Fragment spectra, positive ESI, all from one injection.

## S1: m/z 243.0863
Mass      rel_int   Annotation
56.965    5
61.029    6         C2H5O2+ loss of C9H10O4
91.054    5         C7H7+ loss of C4H8O6
95.049    6         C6H7O+ loss of C5H8O5
109.065   4         C7H9O+ loss of C4H6O5
123.044   17        C7H7O2+ loss of C4H8O4
133.029   14        C8H5O2+ loss of C3H10O4
137.060   18        C8H9O2+ loss of C3H6O4
140.047   56        C7H8O3+•
155.070   83        C8H11O3+ loss of C3H4O3
156.073   4
165.055   16        C9H9O3+ loss of C2H6O3
179.071   5         C10H11O3+ loss of CH2O2 + H2O
180.042   6
181.050   56        C9H9O4+ loss of C2H6O2
183.062   4
185.048   29
193.050   23        C10H9O4+ loss of CH6O2
195.065   12        C10H11O4+ loss of CH4O2
197.049   14
197.081   11        C10H13O4+ loss of CH2O2
203.059   40
207.066   24        C11H11O4+ loss of 2 H2O
215.059   100
224.148   4
225.075   15        C11H13O5+ loss of H2O
233.070   45
243.085   19        C11H15O6+ (precursor)
Annotation: C11H15O6+; most likely C11H14O6 as [M+H]+. No structure assigned. Confidence 1.00. It comes off at 1.0 min.
Chance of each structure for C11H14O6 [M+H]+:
2,3-dihydroxy-1-(4-hydroxy-3,5-dimethoxyphenyl)propan-1-one, COc1cc(C(=O)C(O)CO)cc(OC)c1O 0.43
COc1cc(C(=O)C(O)CO)cc(CO)c1O 0.04
not listed 0.53

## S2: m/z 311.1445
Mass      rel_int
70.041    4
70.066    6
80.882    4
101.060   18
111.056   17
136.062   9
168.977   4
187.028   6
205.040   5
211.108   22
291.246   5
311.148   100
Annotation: Tentative formulas, best first: C11H23N2O8+ (61% of fragment height). Fragments with one fitting formula: 136.062 C5H6N5+, 111.056 C5H7N2O+, 101.060 C5H9O2+, 70.066 C4H8N+. It comes off at 0.9 min.

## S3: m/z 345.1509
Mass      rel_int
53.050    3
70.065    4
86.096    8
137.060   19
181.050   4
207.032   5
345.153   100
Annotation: Fragments with one fitting formula: 86.096 C5H12N+, 70.065 C4H8N+. It comes off at 0.8 min.

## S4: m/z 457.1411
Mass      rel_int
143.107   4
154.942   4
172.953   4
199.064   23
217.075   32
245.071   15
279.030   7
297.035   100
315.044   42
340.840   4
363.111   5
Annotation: Unassigned. It comes off at 0.9 min.

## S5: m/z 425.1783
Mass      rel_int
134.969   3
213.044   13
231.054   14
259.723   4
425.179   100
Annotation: Ion formula C19H30NaO9+; adduct and structure open. Another ion of the same compound would help confirm this. It comes off at 0.8 min.

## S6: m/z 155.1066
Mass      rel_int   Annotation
55.935    11
56.965    24
67.055    22        C5H7+ loss of C4H8O2
69.070    10        C5H9+ loss of C4H6O2
71.049    22        C4H7O+ loss of C5H8O
72.938    74
81.070    20        C6H9+ loss of C3H6O2
85.065    15        C5H9O+ loss of C4H6O
90.948    28
93.070    14        C7H9+ loss of C2H6O2
94.065    15
95.049    49        C6H7O+ loss of C3H8O
95.086    39        C7H11+ loss of C2H4O2
97.065    85        C6H9O+ loss of C3H6O
99.044    49        C5H7O2+ loss of C4H8
109.065   36        C7H9O+ loss of C2H6O
109.101   20        C8H13+ loss of CH2O2
110.061   11
111.044   25        C6H7O2+ loss of C3H8
111.080   16        C7H11O+ loss of C2H4O
112.076   20
113.964   100
123.044   15
131.975   52
137.060   10
137.096   18        C9H13O+ loss of H2O
140.047   61
155.107   65        C9H15O2+ (precursor)
Annotation: C9H15O2+; most likely C9H14O2 as [M+H]+. No structure assigned. Confidence 0.84. It comes off at 0.9 min.

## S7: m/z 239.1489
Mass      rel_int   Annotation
89.060    100       C4H9O2+ (piece *CCOCCO)
133.086   34
239.149   4         C10H23O6+ (precursor)
Annotation: Likely pentaethylene glycol, OCCOCCOCCOCCOCCO (C10H22O6, [M+H]+). Class: Organooxygen compounds. Confidence 0.90. It comes off at 0.8 min.
Chance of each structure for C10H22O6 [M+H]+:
pentaethylene glycol, OCCOCCOCCOCCOCCO 0.90
not listed 0.10

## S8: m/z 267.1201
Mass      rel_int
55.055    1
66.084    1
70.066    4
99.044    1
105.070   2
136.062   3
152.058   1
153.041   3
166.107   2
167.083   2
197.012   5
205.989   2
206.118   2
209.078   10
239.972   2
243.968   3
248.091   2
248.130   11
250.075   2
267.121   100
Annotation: Fragments with one fitting formula: 136.062 C5H6N5+, 105.070 C8H9+, 99.044 C5H7O2+, 70.066 C4H8N+, 55.055 C4H7+. It comes off at 0.8 min.

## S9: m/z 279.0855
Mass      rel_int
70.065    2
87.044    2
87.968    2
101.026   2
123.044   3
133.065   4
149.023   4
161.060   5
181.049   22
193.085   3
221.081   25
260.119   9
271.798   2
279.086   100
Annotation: Mass differences fit C3H2O3 to 193.085. Fragments with one fitting formula: 123.044 C7H7O2+, 87.044 C4H7O2+, 70.065 C4H8N+. It comes off at 1.0 min.

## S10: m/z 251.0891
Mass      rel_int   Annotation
97.028    3         C5H5O2+ loss of C6H11NaO3
106.074   3
107.086   11        C8H11+ loss of C3H5NaO5
125.096   14
136.076   4
137.046   3
143.107   6         C8H15O2+ loss of C3HNaO3
154.922   3
154.934   3
159.081   3         C11H11O+ loss of H5NaO4
251.089   100       C11H16NaO5+ (precursor)
Annotation: Ion formula probably C11H16NaO5+. Another ion of the same compound would help confirm this. Confidence 0.70. It comes off at 0.9 min.

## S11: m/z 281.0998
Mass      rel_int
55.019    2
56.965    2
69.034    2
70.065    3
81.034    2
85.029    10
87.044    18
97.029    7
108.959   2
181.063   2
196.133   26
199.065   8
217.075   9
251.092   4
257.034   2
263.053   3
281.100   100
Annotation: Fragments with one fitting formula: 97.029 C5H5O2+, 87.044 C4H7O2+, 85.029 C4H5O2+, 81.034 C5H5O+, 70.065 C4H8N+, 69.034 C4H5O+. It comes off at 0.8 min.

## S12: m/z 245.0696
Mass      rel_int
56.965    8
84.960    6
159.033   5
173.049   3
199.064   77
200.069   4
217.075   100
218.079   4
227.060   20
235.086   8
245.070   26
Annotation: Reads as metal adduct ion. Confidence 0.85. It comes off at 0.8 min.

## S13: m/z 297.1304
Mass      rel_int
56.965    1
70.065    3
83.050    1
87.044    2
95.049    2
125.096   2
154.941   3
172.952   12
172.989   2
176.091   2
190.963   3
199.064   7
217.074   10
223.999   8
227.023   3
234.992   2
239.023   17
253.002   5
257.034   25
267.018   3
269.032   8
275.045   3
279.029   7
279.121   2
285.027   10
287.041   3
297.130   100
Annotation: Fragments with one fitting formula: 95.049 C6H7O+, 87.044 C4H7O2+, 83.050 C5H7O+, 70.065 C4H8N+. It comes off at 0.8 min.

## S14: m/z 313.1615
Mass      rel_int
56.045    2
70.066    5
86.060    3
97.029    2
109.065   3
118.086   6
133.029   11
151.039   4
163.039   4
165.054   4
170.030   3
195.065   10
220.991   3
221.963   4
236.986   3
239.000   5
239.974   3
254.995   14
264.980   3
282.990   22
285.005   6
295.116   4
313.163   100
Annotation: Fragments with one fitting formula: 118.086 C5H12NO2+, 109.065 C7H9O+, 86.060 C4H8NO+, 70.066 C4H8N+. It comes off at 0.8 min.

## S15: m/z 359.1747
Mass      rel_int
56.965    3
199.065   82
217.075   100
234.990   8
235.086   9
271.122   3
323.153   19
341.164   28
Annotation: Tentative formulas, best first: C14H33O6P2+ (73% of fragment height); C15H27N4O4S+ (70% of fragment height). Top candidate: [M+H]+ of C14H32O6P2. Assuming C14H33O6P2+: fragment formulas: 341.164 C14H31O5P2+, 323.153 C14H29O4P2+, 235.086 C6H21O5P2+, 217.075 C6H19O4P2+, 199.065 C6H17O3P2+. Mass differences fit H2O to 341.164, 2 H2O to 323.153. It comes off at 0.8 min.

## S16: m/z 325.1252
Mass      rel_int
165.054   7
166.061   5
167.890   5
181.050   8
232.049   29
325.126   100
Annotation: Ion formula probably C14H22NaO7+. A better scan would help confirm this. It comes off at 0.8 min.

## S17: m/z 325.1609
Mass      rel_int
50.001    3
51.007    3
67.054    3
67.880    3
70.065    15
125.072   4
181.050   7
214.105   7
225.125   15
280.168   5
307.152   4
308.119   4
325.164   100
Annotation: Mass differences fit H2O to 307.152. Fragments with one fitting formula: 125.072 C6H9N2O+, 70.065 C4H8N+, 67.054 C5H7+. It comes off at 1.0 min.

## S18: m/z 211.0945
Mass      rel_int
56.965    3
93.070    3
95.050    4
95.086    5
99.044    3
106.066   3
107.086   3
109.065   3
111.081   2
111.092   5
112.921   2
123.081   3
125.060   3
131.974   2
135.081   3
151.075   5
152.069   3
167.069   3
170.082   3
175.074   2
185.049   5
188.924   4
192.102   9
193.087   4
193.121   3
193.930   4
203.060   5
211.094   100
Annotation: Mass differences fit 2 H2O to 175.074. Fragments with one fitting formula: 170.082 C8H12NO3+, 125.060 C7H9O2+, 111.081 C7H11O+, 109.065 C7H9O+, 106.066 C7H8N+, 99.044 C5H7O2+, 95.086 C7H11+. It comes off at 1.0 min.

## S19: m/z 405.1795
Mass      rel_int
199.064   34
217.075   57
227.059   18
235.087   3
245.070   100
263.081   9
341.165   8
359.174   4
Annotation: Tentative formulas, best first: C16H29N4O6S+ (90% of fragment height). It comes off at 0.8 min.

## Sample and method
Organism: Homo sapiens
Mass spectrometer: Q Exactive
Sample metadata: method: C18 RP-UHPLC Q Exactive positive; extract: 90% methanol; material: feces; swab type: S3
Dataset: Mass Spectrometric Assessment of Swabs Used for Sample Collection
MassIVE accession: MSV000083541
